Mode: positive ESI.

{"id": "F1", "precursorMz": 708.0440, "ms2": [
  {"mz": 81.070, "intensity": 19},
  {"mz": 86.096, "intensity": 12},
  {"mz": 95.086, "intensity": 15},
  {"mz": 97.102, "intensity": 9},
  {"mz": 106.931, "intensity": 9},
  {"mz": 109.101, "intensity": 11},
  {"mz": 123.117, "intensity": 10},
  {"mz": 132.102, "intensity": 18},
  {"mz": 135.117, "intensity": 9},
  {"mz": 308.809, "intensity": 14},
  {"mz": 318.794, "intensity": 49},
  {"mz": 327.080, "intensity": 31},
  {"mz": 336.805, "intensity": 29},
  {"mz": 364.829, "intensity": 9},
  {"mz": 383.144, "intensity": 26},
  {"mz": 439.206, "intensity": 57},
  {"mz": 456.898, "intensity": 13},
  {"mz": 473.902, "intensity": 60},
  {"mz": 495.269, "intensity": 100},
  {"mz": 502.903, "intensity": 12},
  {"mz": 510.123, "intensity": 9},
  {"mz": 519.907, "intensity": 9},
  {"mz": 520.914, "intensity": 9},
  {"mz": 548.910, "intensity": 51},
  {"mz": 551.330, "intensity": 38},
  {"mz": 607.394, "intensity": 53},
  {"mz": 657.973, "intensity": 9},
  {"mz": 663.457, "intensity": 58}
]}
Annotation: No confident formula. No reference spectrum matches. Eluted at 1.7 min. CE 35.

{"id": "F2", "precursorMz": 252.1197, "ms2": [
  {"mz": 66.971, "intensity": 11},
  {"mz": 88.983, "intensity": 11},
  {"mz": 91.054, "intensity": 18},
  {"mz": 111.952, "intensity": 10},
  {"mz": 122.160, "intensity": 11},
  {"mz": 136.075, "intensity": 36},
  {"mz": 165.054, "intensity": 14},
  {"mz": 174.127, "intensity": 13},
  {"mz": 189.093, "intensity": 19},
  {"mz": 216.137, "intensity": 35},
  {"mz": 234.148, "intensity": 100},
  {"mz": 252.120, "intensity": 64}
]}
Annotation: No confident formula. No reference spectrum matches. Eluted at 2.6 min. CE 35.

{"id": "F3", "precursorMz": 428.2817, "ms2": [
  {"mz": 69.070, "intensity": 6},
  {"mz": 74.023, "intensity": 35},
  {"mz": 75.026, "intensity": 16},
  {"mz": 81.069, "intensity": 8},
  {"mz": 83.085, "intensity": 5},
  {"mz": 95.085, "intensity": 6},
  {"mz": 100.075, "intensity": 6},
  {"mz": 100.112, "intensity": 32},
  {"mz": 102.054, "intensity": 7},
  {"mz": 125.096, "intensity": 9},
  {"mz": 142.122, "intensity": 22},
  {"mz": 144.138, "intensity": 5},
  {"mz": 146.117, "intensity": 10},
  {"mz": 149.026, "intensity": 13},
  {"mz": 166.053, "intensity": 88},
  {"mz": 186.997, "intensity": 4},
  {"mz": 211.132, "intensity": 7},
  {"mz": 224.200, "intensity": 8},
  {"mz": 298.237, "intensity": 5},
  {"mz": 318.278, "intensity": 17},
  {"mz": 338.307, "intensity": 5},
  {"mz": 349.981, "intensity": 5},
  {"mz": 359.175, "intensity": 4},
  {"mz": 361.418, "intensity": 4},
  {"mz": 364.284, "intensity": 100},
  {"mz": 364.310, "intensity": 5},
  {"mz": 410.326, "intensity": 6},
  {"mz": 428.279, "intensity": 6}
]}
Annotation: Ion C23H42NO4S+, likely [M+H]+ of C23H41NO4S; structure open. Likely class: Carboxylic acids and derivatives. Confidence 0.92. Eluted at 2.4 min. CE 35.
Fragment ions: m/z 428.279 C23H42NO4S+ precursor | m/z 318.278 C21H36NO+ | m/z 298.237 C17H32NO3+ | m/z 224.200 C14H26NO+ | m/z 211.132 C12H19O3+ | m/z 166.053 C5H12NO3S+ | m/z 149.026 C5H9O3S+ | m/z 146.117 C7H16NO2+ | m/z 144.138 C8H18NO+ | m/z 142.122 C8H16NO+ | m/z 125.096 C8H13O+ | m/z 102.054 C4H8NO2+ | m/z 100.112 C6H14N+ | m/z 100.075 C5H10NO+ | m/z 95.085 C7H11+ | m/z 83.085 C6H11+ | m/z 81.069 C6H9+ | m/z 74.023 C2H4NO2+ | m/z 69.070 C5H9+

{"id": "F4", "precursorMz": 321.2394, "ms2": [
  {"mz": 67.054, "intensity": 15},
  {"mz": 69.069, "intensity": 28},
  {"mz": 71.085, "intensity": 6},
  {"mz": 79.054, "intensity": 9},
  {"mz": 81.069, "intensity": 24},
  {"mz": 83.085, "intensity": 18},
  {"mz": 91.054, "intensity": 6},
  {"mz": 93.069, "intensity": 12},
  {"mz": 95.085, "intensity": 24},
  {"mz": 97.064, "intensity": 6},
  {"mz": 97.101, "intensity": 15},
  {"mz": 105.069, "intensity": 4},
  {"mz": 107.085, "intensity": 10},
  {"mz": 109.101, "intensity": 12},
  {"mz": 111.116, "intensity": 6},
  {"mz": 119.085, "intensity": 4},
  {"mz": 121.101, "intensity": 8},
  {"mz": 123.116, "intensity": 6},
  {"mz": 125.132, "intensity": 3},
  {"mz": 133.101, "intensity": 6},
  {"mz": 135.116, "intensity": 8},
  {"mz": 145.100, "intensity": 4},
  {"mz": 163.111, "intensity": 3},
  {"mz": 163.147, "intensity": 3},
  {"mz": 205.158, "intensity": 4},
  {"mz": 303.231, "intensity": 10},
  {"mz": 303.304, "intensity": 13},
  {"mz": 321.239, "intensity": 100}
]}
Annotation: Best ion formula, uncertain: C18H34NaO3+. A better scan would help confirm this. Confidence 0.77. Eluted at 1.7 min. CE 35.
Fragment ions: m/z 321.239 C18H34NaO3+ precursor | m/z 163.147 C12H19+ | m/z 163.111 C11H15O+ | m/z 145.100 C11H13+ | m/z 135.116 C10H15+ | m/z 133.101 C10H13+ | m/z 125.132 C9H17+ | m/z 123.116 C9H15+ | m/z 121.101 C9H13+ | m/z 119.085 C9H11+ | m/z 111.116 C8H15+ | m/z 109.101 C8H13+ | m/z 107.085 C8H11+ | m/z 105.069 C8H9+ | m/z 97.101 C7H13+ | m/z 97.064 C6H9O+ | m/z 95.085 C7H11+ | m/z 93.069 C7H9+ | m/z 91.054 C7H7+ | m/z 83.085 C6H11+ | m/z 81.069 C6H9+ | m/z 79.054 C6H7+ | m/z 71.085 C5H11+ | m/z 69.069 C5H9+ | m/z 67.054 C5H7+

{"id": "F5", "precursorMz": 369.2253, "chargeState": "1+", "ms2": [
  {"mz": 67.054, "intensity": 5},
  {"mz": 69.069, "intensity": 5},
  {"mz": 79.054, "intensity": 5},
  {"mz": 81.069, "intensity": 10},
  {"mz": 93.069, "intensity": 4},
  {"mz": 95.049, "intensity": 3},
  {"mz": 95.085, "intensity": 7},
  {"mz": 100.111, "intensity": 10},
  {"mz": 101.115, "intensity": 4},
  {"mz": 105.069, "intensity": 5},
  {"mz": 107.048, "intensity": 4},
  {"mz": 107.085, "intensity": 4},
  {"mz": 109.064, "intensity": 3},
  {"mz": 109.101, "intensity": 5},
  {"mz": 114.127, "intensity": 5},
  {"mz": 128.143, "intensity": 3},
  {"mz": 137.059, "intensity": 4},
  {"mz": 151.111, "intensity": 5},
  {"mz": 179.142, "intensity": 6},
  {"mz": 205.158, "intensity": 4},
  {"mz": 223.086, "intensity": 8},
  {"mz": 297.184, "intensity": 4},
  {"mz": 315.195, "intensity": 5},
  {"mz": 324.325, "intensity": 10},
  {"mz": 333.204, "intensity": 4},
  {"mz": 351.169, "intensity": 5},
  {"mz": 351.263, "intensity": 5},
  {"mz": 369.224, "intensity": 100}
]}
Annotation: Best ion formula, uncertain: C20H33O6+. Another ion of the same compound would help confirm this. Confidence 0.88. Eluted at 2.6 min. CE 35.
Fragment ions: m/z 369.224 C20H33O6+ precursor | m/z 333.204 C20H29O4+ | m/z 315.195 C20H27O3+ | m/z 297.184 C20H25O2+ | m/z 205.158 C14H21O+ | m/z 179.142 C12H19O+ | m/z 151.111 C10H15O+ | m/z 137.059 C8H9O2+ | m/z 109.101 C8H13+ | m/z 109.064 C7H9O+ | m/z 107.085 C8H11+ | m/z 107.048 C7H7O+ | m/z 105.069 C8H9+ | m/z 95.085 C7H11+ | m/z 95.049 C6H7O+ | m/z 93.069 C7H9+ | m/z 81.069 C6H9+ | m/z 79.054 C6H7+ | m/z 69.069 C5H9+ | m/z 67.054 C5H7+

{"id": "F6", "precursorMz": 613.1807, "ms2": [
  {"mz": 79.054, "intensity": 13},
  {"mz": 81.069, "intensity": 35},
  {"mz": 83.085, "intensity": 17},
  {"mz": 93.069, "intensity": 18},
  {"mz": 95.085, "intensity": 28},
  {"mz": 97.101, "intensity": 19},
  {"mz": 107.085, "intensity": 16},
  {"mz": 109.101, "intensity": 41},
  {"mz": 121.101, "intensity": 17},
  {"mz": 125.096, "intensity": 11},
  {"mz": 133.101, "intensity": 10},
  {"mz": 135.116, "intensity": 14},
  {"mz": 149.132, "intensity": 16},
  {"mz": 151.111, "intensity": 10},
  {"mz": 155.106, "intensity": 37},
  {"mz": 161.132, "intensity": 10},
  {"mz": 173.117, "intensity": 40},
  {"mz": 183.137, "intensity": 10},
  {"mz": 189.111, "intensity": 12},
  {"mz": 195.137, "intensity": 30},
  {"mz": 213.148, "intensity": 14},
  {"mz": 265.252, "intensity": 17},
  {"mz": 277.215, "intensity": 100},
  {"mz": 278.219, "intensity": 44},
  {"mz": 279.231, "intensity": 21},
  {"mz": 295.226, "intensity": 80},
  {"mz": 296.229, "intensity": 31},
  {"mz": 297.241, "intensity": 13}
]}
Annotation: Formula candidates: C21H33N4O17+ (score 0.15, explains 95%). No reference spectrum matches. The spectrum may be mixed. Eluted at 1.7 min. CE 35.

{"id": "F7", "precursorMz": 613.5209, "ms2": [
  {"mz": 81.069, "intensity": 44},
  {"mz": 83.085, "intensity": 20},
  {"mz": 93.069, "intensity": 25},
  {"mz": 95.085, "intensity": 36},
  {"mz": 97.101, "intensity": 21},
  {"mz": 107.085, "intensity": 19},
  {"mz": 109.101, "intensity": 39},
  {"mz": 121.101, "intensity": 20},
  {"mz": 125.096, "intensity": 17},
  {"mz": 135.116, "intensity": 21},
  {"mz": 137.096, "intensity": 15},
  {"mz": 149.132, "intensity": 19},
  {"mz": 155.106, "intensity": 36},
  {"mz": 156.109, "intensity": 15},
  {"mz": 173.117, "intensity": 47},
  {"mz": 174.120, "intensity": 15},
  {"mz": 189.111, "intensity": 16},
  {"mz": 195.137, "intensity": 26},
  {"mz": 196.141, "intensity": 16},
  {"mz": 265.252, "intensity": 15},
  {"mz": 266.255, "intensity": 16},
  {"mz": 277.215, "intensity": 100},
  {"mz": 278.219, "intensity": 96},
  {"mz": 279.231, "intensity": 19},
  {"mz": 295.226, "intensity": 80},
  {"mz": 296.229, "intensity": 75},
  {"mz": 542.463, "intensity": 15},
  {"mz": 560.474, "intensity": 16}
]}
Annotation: Ion C36H70NO6+, likely [M+NH4]+ of C36H66O6; structure open. The selected precursor is its M+1 isotope peak. Confidence 0.81. Eluted at 1.7 min. CE 35.

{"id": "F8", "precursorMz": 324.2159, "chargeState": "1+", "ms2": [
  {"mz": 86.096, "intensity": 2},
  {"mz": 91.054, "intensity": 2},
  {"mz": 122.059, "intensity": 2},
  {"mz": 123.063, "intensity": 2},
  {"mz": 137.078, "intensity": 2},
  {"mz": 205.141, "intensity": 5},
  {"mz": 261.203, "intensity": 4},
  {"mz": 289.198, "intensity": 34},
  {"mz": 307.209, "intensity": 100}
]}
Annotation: Best ion formula, uncertain: C18H30NO4+. Some main peaks are unassigned, so the spectrum may be mixed. Eluted at 2.6 min. CE 35.

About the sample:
Organism: Homo sapiens
MS platform: Obitrap ID-X Tribrid
This injection: method: HILIC, positive ESI, metabolomics; time: 872 days post-mortem; decomposition stage: Skeletonised; material: tibial bone; clinical group: deceased body donor
Dataset: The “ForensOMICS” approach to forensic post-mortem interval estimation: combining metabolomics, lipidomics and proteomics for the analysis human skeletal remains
